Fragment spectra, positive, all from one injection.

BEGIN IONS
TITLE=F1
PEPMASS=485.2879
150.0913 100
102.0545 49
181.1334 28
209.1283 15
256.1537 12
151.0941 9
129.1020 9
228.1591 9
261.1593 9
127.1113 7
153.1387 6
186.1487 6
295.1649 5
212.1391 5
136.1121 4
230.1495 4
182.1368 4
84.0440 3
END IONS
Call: By mass alone: 153.1387 C9H17N2+, 102.0545 C4H8NO2+. No formula scored well. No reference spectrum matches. Eluted at 1004 s.

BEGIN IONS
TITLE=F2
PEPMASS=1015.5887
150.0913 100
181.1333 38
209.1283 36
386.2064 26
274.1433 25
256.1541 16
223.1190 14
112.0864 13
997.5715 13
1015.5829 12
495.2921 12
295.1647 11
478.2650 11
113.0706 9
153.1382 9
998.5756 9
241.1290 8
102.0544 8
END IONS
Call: C49H79N10O13+; most likely C49H78N10O13 as [M+H]+. No structure assigned. Class: Peptidomimetics. Eluted at 1007 s.
Peaks: 102.0544 = C4H8NO2+; 112.0864 = C5H10N3+; 113.0706 = C5H9N2O+; 150.0913 = C9H12NO+; 153.1382 = C9H17N2+; 181.1333 = C10H17N2O+; 209.1283 = C11H17N2O2+; 223.1190 = C10H15N4O2+; 256.1541 = C13H22NO4+; 274.1433 = C16H20NO3+; 295.1647 = C15H23N2O4+; 997.5715 = C49H77N10O12+; 1015.5829 = C49H79N10O13+ precursor
Ranked candidates: Cyanopeptolin 1014, CCCCCCCC(=O)NC(CCC(=O)O)C(=O)NC1C(=O)NC(CCCNC(=N)N)C(=O)NC2CCC(O)N(C2=O)C(CC(C)C)C(=O)N(C)C(Cc2ccc(O)cc2)C(=O)NC(C(C)C)C(=O)OC1C as [M+H]+ 0.32; Cyanopeptolin 997 A, CC(=O)N1CCCC1C(=O)NC(CCC(N)=O)C(=O)NC1C(=O)NC(CC(C)C)C(=O)NC2CCC(O)N(C2=O)C(CC(C)C)C(=O)N(C)C(Cc2ccc(O)cc2)C(=O)NC(CC(C)C)C(=O)OC1C as [M+NH4]+ 0.04; something else 0.64

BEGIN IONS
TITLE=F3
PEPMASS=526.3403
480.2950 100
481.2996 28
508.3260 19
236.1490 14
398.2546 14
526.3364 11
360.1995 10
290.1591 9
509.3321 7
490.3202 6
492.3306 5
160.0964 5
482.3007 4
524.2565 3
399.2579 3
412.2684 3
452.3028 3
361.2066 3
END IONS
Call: Losses from the precursor: H2O to 508.3260, C2H6O to 480.2950. Candidate ion formulas, none certain: C26H49NNaO8+ (score 0.29, explains 88%). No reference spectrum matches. Eluted at 1106 s.

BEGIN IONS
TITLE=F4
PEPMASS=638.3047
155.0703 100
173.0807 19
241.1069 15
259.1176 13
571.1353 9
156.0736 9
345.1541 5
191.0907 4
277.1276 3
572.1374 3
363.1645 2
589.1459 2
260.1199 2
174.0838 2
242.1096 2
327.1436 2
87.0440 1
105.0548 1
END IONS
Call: Likely CC(O)CC(=O)OC(C)CC(=O)OC(C)CC(=O)OC(C)CC(=O)OC(C)CC(=O)OC(C)CC(=O)OC(C)CC(=O)O (C28H44O15, [M+NH4]+). Class: Carboxylic acids and derivatives. Eluted at 1114 s.
Peaks: 155.0703 = C8H11O3+; 173.0807 = C8H13O4+; 191.0907 = C8H15O5+; 241.1069 = C12H17O5+; 259.1176 = C12H19O6+; 345.1541 = C16H25O8+
Ranked candidates for C28H44O15 [M+NH4]+: CC(O)CC(=O)OC(C)CC(=O)OC(C)CC(=O)OC(C)CC(=O)OC(C)CC(=O)OC(C)CC(=O)OC(C)CC(=O)O 0.73; something else 0.27

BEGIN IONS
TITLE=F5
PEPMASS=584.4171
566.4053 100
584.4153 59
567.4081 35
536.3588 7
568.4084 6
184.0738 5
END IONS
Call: C32H58NO8+; most likely C32H57NO8 as [M+H]+. No structure assigned. Eluted at 1117 s.
Peaks: 536.3588 = C30H50NO7+; 566.4053 = C32H56NO7+; 584.4153 = C32H58NO8+ precursor

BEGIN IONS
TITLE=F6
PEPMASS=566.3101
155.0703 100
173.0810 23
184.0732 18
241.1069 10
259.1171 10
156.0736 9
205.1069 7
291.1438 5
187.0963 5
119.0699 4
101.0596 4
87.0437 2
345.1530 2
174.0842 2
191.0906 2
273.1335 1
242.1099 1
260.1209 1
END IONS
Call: By mass alone: 155.0703 C8H11O3+. Candidate ion formulas, none certain: C28H44N3O9+ (score 0.15, explains 91%). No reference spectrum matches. Eluted at 1122 s.

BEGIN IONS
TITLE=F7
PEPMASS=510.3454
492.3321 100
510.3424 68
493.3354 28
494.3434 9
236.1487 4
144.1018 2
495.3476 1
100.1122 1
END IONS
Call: C28H48NO7+; most likely C28H47NO7 as [M+H]+. No structure assigned. Eluted at 1124 s.
Peaks: 492.3321 = C28H46NO6+; 510.3424 = C28H48NO7+ precursor

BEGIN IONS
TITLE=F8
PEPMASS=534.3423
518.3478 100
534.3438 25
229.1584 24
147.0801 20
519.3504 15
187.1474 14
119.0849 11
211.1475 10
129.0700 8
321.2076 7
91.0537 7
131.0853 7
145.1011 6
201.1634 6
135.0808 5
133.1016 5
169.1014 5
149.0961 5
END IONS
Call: By mass alone: 145.1011 C11H13+, 135.0808 C9H11O+, 133.1016 C10H13+, 131.0853 C10H11+, 129.0700 C10H9+, 119.0849 C9H11+, 91.0537 C7H7+. Candidate ion formulas, none certain: C30H48NO7+ (score 0.20, explains 87%). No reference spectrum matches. Eluted at 1142 s.

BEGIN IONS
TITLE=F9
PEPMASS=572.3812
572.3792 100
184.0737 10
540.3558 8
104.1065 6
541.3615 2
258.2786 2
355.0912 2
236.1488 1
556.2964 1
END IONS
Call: By mass alone: 104.1065 C5H14NO+. Possible markers: 104.1065 (choline). Candidate ion formulas, none certain: C30H54NO9+ (score 0.44, explains 84%). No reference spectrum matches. Eluted at 1164 s.

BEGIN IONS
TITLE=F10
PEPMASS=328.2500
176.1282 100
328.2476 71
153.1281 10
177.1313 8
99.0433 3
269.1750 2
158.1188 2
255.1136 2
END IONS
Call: C18H34NO4+; most likely C18H34NO4 as [M]+. No structure assigned. Eluted at 1185 s.
Peaks: 153.1281 = C10H17O+; 176.1282 = C8H18NO3+; 328.2476 = C18H34NO4+ precursor
Ranked candidates for C18H34NO4 [M]+: CCCCCCCC=CC(=O)OC(CC[N+](C)(C)C)CC(=O)O (in silico) 0.19; something else 0.81

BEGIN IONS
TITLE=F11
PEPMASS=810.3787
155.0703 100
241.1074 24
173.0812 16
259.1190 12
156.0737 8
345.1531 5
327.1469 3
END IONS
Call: Likely CC(O)CC(=O)OC(C)CC(=O)OC(C)CC(=O)OC(C)CC(=O)OC(C)CC(=O)OC(C)CC(=O)OC(C)CC(=O)OC(C)CC(=O)OC(C)CC(=O)O (C36H56O19, [M+NH4]+). Class: Carboxylic acids and derivatives. Eluted at 1202 s.
Peaks: 155.0703 = C8H11O3+; 173.0812 = C8H13O4+; 241.1074 = C12H17O5+; 259.1190 = C12H19O6+; 345.1531 = C16H25O8+
Ranked candidates for C36H56O19 [M+NH4]+: CC(O)CC(=O)OC(C)CC(=O)OC(C)CC(=O)OC(C)CC(=O)OC(C)CC(=O)OC(C)CC(=O)OC(C)CC(=O)OC(C)CC(=O)OC(C)CC(=O)O 0.74; something else 0.26

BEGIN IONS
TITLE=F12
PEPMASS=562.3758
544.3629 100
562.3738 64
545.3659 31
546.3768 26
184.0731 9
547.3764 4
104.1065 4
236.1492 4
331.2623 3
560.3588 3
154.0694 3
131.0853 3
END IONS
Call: Losses from the precursor: H2O to 544.3629. Candidate ion formulas, none certain: C30H53NNaO7+ (score 0.20, explains 90%). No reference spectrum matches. Eluted at 1226 s.

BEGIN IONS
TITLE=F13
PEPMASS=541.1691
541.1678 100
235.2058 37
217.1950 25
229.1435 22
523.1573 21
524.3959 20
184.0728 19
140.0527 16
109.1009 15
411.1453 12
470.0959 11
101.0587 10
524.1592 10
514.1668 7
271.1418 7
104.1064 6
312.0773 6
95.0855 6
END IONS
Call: Losses from the precursor: H2O to 523.1573. By mass alone: 109.1009 C8H13+, 104.1064 C5H14NO+, 95.0855 C7H11+. Possible markers: 104.1064 (choline). No formula scored well. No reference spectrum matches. Eluted at 1260 s.

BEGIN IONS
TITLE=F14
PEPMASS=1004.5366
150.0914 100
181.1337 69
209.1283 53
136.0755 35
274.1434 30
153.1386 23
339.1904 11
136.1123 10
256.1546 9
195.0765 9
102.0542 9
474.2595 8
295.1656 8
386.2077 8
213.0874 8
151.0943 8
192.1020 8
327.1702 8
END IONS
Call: By mass alone: 153.1386 C9H17N2+, 150.0914 C9H12NO+, 136.1123 C9H14N+, 102.0542 C4H8NO2+. No formula scored well. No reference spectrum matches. Eluted at 1264 s.

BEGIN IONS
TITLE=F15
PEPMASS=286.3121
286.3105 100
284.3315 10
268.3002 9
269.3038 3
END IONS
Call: Composition C18H40NO+; not identified further. This scan alone may not settle the call. Eluted at 1267 s.

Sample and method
Source given for the study: freshwater phytoplankton environmental sample
Instrument: impact
Study design: Phytoplankton and cyanopeptide profiles were studied in three hypertrophic fishponds sampled monthly from April to September. Plankton-net biomass extracts were analysed by LC-MS/MS and GNPS molecular networking.
Sample metadata: extract: 75% methanol in water; material: plankton net biomass from pond surface water; method: C18 reversed-phase, ESI positive, Bruker Impact HD QTOF; setting: eutrophic fishpond
Dataset: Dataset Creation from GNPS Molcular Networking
Keywords: cyanobacteria, cyanopeptides, eutrophication, harmful bloom
